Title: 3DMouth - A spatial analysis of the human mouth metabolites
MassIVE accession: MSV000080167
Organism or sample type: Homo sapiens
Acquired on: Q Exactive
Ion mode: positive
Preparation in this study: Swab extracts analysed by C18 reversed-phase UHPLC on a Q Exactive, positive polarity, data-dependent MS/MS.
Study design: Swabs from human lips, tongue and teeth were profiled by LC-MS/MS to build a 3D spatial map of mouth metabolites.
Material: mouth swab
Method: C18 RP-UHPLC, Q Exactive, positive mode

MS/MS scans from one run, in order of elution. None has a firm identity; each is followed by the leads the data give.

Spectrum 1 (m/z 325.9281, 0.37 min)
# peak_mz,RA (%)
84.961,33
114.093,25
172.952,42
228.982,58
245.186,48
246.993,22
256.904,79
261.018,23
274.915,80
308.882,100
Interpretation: Likely inorganic or metal-containing ion.

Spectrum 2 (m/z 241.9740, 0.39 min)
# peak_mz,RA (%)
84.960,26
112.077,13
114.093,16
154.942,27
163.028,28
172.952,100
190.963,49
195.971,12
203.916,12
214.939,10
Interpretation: Likely inorganic or metal-containing ion.

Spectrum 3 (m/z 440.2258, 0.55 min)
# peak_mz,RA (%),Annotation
116.072,23,
173.092,28,C7H13N2O3+
231.068,4,
231.089,20,
247.755,4,
268.146,21,C16H18N3O+
269.148,4,
325.681,4,
374.310,4,
440.225,100,C18H30N7O6+ precursor
Interpretation: Ion C18H30N7O6+, likely [M+H]+ of C18H29N7O6; structure open. Likely class: Polypeptides. This scan alone may not settle the call.
Structure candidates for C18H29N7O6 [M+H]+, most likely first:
N=C(N)NCCCC(NC(=O)C1CCC(=O)N1)C(=O)NCC(=O)N1CCCC1C(=O)O (in silico) (0.15)
other (0.85)

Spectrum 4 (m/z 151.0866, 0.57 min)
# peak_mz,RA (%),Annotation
106.065,54,C7H8N+
108.069,15,C6H8N2+•
114.971,14,
123.092,28,C7H11N2+
124.076,41,C7H10NO+
128.019,13,
128.987,59,
129.986,35,
133.076,15,
151.087,100,C8H11N2O+ precursor
Interpretation: Ion C8H11N2O+, likely [M+H]+ of C8H10N2O; structure open.

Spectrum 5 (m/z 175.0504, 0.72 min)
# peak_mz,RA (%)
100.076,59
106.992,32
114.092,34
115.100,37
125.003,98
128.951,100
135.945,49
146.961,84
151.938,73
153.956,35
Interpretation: Low-mass fragments fit 100.076 C5H10NO+. No confident formula. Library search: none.

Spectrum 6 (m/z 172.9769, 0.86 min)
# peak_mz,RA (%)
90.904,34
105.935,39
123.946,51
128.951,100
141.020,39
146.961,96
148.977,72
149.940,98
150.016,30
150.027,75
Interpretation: Likely inorganic or metal-containing ion.

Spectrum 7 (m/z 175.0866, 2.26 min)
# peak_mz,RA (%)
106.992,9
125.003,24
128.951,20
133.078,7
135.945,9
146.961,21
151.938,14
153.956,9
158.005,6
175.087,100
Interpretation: Ion formula C10H11N2O+; adduct and structure open. This scan alone may not settle the call.

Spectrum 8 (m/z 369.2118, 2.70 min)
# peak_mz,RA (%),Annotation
87.046,8,
89.061,57,
100.076,10,
103.076,100,C5H11O2+
117.056,6,
123.092,7,
133.086,35,
147.104,20,
177.113,5,C8H17O4+
297.135,8,
Interpretation: Ion formula probably C16H33O9+. This ion alone may not settle the call.

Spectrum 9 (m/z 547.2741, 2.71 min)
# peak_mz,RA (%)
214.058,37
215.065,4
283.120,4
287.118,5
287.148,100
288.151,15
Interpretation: Formula candidates: C25H40N4NaO8+ 0.09. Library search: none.

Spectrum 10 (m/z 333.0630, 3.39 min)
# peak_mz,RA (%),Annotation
83.087,2,
89.061,4,
99.044,16,C5H7O2+
101.060,9,C5H9O2+
103.077,3,
155.070,9,
173.081,6,
193.100,2,
217.111,5,
333.062,100,C12H14N4NaO4S+ precursor
Interpretation: Likely Sulfadimethoxine, COc1cc(NS(=O)(=O)c2ccc(N)cc2)nc(OC)n1 (C12H14N4O4S, [M+Na]+). This ion alone may not settle the call.

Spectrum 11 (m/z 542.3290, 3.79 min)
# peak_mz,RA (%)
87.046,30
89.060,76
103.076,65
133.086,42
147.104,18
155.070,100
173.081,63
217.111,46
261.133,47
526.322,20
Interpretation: Low-mass fragments fit 103.076 C5H11O2+, 89.060 C4H9O2+. Possible markers: 89.060 (polyethylene glycol unit). No confident formula. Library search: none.

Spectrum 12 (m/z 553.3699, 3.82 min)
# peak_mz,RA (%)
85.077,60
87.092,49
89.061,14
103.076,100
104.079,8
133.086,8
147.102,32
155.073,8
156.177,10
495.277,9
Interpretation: Low-mass fragments fit 103.076 C5H11O2+, 87.092 C4H11N2+, 85.077 C4H9N2+. No confident formula. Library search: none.

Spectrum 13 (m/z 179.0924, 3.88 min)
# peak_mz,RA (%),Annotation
95.061,21,C5H7N2+
96.056,3,
110.072,3,
120.056,5,C6H6N3+
137.082,100,C6H9N4+
138.086,7,
161.082,3,
179.093,17,C8H11N4O+ precursor
Interpretation: Ion C8H11N4O+, likely [M+H]+ of C8H10N4O; structure open.

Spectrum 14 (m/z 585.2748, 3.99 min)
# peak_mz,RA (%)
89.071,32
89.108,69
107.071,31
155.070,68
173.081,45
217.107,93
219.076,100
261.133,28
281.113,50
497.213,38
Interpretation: Low-mass fragments fit 107.071 C4H11O3+, 89.108 C4H13N2+, 89.071 C3H9N2O+. No confident formula. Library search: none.

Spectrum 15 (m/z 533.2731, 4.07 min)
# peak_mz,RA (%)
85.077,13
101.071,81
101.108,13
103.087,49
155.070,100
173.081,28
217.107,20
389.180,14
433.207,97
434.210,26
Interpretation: Low-mass fragments fit 103.087 C4H11N2O+, 101.108 C5H13N2+, 101.071 C4H9N2O+, 85.077 C4H9N2+. No confident formula. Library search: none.

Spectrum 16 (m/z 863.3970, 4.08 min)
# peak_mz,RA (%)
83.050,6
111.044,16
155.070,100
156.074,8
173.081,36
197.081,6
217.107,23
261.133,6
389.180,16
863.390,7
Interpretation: Low-mass fragments fit 111.044 C6H7O2+, 83.050 C5H7O+. No confident formula. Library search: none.

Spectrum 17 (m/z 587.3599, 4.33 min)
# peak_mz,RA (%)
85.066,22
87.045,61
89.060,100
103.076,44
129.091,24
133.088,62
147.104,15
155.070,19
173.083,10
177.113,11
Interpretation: Low-mass fragments fit 129.091 C7H13O2+, 103.076 C5H11O2+, 89.060 C4H9O2+. Possible markers: 89.060 (polyethylene glycol unit). No confident formula. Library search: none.

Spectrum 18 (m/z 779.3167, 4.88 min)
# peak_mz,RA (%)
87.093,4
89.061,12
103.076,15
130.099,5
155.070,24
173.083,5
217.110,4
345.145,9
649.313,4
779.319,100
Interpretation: Low-mass fragments fit 173.083 C9H9N4+, 103.076 C5H11O2+. No confident formula. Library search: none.

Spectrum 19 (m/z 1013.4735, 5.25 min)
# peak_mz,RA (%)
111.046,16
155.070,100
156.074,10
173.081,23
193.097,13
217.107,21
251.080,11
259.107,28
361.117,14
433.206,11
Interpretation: No confident formula. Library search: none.

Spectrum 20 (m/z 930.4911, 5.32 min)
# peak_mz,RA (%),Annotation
89.060,10,C4H9O2+
111.044,15,C6H7O2+
155.070,100,
156.074,13,
173.081,34,C8H13O4+
217.107,32,C10H17O5+
219.076,25,
261.133,8,C12H21O6+
389.181,7,C18H29O9+
433.207,14,C20H33O10+
Interpretation: Ion formula probably C42H76NO21+.

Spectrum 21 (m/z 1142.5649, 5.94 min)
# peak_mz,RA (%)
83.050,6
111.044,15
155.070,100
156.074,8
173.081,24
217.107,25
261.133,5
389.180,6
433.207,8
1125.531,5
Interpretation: Low-mass fragments fit 111.044 C6H7O2+, 83.050 C5H7O+. No confident formula. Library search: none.

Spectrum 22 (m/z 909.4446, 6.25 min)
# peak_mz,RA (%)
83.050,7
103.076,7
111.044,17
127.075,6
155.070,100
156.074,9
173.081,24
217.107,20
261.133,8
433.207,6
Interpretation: Low-mass fragments fit 127.075 C7H11O2+, 111.044 C6H7O2+, 103.076 C5H11O2+, 83.050 C5H7O+. No confident formula. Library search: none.

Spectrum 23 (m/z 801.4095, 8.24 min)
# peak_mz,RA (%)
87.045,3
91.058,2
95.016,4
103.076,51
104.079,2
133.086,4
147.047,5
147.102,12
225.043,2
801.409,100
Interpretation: Low-mass fragments fit 103.076 C5H11O2+, 87.045 C4H7O2+. No confident formula. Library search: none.

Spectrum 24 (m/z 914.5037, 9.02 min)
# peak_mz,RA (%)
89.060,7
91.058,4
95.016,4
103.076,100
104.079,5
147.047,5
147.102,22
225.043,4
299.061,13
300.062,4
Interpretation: Low-mass fragments fit 103.076 C5H11O2+, 89.060 C4H9O2+. No confident formula. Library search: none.

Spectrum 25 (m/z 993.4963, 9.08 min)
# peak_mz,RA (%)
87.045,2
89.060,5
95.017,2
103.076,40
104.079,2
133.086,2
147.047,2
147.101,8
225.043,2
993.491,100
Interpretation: Low-mass fragments fit 103.076 C5H11O2+, 89.060 C4H9O2+, 87.045 C4H7O2+. No confident formula. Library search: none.

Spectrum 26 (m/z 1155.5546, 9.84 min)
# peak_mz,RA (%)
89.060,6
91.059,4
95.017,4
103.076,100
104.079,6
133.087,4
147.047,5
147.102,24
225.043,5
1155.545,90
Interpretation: Low-mass fragments fit 103.076 C5H11O2+, 89.060 C4H9O2+. No confident formula. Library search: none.

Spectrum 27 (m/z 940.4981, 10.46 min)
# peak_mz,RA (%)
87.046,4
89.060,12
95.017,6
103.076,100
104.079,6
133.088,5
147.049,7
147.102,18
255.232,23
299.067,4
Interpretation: Low-mass fragments fit 103.076 C5H11O2+, 89.060 C4H9O2+. No confident formula. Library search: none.

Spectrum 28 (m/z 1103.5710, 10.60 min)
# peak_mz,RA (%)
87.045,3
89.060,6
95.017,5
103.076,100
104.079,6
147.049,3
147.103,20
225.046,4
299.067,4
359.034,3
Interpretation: Low-mass fragments fit 103.076 C5H11O2+, 89.060 C4H9O2+. No confident formula. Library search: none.

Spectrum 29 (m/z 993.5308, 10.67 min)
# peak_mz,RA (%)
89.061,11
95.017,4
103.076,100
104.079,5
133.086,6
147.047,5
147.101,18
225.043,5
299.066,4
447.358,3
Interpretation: Low-mass fragments fit 103.076 C5H11O2+. No confident formula. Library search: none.

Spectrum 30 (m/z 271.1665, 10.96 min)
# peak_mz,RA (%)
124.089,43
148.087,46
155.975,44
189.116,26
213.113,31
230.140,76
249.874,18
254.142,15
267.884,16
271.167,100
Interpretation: Ion formula probably C14H19N6+. This ion alone may not settle the call.

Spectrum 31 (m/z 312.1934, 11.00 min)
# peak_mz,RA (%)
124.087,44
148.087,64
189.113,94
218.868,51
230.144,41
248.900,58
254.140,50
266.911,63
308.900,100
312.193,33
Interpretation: Low-mass fragments fit 148.087 C8H10N3+, 124.087 C6H10N3+. No confident formula. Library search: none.

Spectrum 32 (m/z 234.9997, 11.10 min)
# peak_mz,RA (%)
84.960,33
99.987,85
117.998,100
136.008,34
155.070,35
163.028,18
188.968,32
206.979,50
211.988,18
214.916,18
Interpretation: Likely inorganic or metal-containing ion.

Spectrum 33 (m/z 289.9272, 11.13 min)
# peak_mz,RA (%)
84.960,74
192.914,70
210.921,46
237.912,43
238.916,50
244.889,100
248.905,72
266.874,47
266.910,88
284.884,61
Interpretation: Likely inorganic or metal-containing ion.
